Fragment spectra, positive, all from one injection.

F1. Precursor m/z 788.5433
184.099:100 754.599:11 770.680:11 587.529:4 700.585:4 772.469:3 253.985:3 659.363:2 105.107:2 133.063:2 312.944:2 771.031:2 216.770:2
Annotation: Tentative composition C42H79NO10P+. Some main peaks are unassigned, so the spectrum may be mixed. It comes off at 4.4 min.

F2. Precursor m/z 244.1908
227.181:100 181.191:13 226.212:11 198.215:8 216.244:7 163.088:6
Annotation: The ion is C13H26NO3+. This scan alone may not settle the call. Some main peaks are unassigned, so the spectrum may be mixed. It comes off at 4.4 min.

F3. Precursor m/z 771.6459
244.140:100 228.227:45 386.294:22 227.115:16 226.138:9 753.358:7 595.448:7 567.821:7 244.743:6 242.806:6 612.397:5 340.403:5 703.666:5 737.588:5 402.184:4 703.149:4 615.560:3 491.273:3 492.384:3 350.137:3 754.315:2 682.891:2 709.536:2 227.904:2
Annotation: Tentative composition C44H87N2O8+. It comes off at 4.3 min.

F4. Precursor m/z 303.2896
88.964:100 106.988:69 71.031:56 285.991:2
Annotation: The ion is C18H39O3+. This scan alone may not settle the call. Some main peaks are unassigned, so the spectrum may be mixed. It comes off at 4.3 min.

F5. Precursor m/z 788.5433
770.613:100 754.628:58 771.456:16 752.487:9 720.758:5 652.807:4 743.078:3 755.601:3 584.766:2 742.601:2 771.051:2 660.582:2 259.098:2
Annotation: Tentative composition C42H79NO10P+. Some main peaks are unassigned, so the spectrum may be mixed. It comes off at 4.4 min.

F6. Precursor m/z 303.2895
107.070:100[C4H11O3+] 89.060:76 71.085:22[C5H11+] 85.101:14[C6H13+] 97.101:3 144.904:3 208.818:2
Annotation: Tentatively 2-(2-tetradecoxyethoxy)ethanol, CCCCCCCCCCCCCCOCCOCCO or a related isomer (C18H38O3, [M+H]+). (p = 0.51). It comes off at 4.3 min.
Candidates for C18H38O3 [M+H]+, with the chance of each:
2-(2-tetradecoxyethoxy)ethanol, CCCCCCCCCCCCCCOCCOCCO (0.51)
something else (0.49)

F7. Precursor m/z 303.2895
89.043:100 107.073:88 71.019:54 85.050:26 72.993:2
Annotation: The ion is C18H39O3+. This scan alone may not settle the call. Some main peaks are unassigned, so the spectrum may be mixed. It comes off at 4.3 min.

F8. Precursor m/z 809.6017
237.086:100[C11H13N2O4+] 424.284:18[C27H38NO3+] 266.209:13 97.001:7 222.132:6 531.563:6 659.385:5 467.175:3 282.079:3 761.210:3 208.256:3 424.720:3 289.153:3 309.945:3 321.149:2
Annotation: A weak lead: PS 36:0, C42H82NO10P, [M+NH4]+. (p = 0.65). It comes off at 4.3 min.

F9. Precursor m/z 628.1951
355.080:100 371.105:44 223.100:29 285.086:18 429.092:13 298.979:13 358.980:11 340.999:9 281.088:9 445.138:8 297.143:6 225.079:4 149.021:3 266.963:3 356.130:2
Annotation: Likely siloxane background ion. This scan alone may not settle the call. (p = 0.93). It comes off at 4.4 min.

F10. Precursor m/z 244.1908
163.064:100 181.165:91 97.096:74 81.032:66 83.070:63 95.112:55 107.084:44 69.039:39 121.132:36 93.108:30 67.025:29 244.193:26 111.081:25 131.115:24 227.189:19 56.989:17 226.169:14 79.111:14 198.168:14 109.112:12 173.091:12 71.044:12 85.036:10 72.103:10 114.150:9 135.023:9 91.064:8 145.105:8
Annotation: The ion is C13H26NO3+. This scan alone may not settle the call. Some main peaks are unassigned, so the spectrum may be mixed. It comes off at 4.3 min.

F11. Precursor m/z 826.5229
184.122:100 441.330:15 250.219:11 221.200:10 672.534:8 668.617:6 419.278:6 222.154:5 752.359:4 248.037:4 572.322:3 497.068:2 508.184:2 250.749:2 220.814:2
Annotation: Tentative composition C44H77NO11P+. This scan alone may not settle the call. Some main peaks are unassigned, so the spectrum may be mixed. It comes off at 4.4 min.

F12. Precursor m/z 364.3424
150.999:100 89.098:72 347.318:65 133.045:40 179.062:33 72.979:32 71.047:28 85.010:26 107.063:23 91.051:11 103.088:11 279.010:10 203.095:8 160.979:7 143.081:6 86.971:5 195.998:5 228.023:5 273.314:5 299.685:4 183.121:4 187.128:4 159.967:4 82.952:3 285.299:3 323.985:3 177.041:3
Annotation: The ion is C20H46NO4+. This scan alone may not settle the call. Some main peaks are unassigned, so the spectrum may be mixed. It comes off at 4.3 min.

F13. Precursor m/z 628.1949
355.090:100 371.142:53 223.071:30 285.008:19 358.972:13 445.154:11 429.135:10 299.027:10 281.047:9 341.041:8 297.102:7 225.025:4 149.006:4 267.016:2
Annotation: Likely siloxane background ion. This scan alone may not settle the call. (p = 0.93). It comes off at 4.3 min.

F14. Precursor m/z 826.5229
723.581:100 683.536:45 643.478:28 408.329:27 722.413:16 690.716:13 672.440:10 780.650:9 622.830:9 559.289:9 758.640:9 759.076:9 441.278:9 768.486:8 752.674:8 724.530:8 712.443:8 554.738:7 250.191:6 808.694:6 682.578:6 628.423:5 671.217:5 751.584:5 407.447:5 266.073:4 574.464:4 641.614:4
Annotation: Tentative composition C44H77NO11P+. This scan alone may not settle the call. It comes off at 4.4 min.

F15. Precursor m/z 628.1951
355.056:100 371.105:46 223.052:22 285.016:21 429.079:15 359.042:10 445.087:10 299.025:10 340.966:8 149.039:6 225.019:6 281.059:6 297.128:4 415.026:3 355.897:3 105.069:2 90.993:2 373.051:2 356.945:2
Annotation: Likely siloxane background ion. This scan alone may not settle the call. (p = 0.93). It comes off at 4.3 min.

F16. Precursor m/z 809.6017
237.149:100[C14H21O3+] 424.282:35[C20H43NO6P+] 266.151:18[C11H25NO4P+] 222.126:8[C9H21NO3P+] 265.144:8[C15H21O4+] 398.983:5 286.107:5[C16H16NO4+] 393.776:5 501.411:5 153.117:4 161.094:4 137.828:4 96.992:4 112.906:3
Annotation: A weak lead: PS 36:0, C42H82NO10P, [M+NH4]+. (p = 0.65). It comes off at 4.3 min.

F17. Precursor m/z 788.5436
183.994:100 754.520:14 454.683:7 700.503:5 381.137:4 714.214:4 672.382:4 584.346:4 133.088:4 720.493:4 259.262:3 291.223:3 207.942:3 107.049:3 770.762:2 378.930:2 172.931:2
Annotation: Tentative composition C42H79NO10P+. Likely class: Glycerophospholipids. (p = 0.79). It comes off at 4.3 min.

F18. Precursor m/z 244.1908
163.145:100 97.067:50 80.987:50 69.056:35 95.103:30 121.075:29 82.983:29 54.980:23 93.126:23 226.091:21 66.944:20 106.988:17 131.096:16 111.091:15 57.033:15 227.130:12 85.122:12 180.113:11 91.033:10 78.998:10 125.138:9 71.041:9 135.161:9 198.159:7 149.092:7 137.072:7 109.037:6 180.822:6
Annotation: The ion is C13H26NO3+. This scan alone may not settle the call. Some main peaks are unassigned, so the spectrum may be mixed. It comes off at 4.4 min.

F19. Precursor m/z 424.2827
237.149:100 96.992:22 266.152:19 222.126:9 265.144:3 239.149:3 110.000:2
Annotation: Ranked ion formulas (unconfirmed): C20H43NO6P+ 0.35. It comes off at 4.2 min.

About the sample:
Organism: Komagataella phaffii
Mass spectrometer: Orbitrap ID-X
Preparation in this study: Reverse phase Acquity HSS T3 column (2.1x150 mm, 1.8 um), ACN/water and IPA/ACN with ammonium formate and formic acid, 23 min gradient; Orbitrap ID-X, positive mode, MSn with ion trap MS3.
Material: yeast cells
Method: reverse phase, positive mode, MSn (MS3) on Orbitrap ID-X
Project: Komagataella phaffii lipids RP IDX
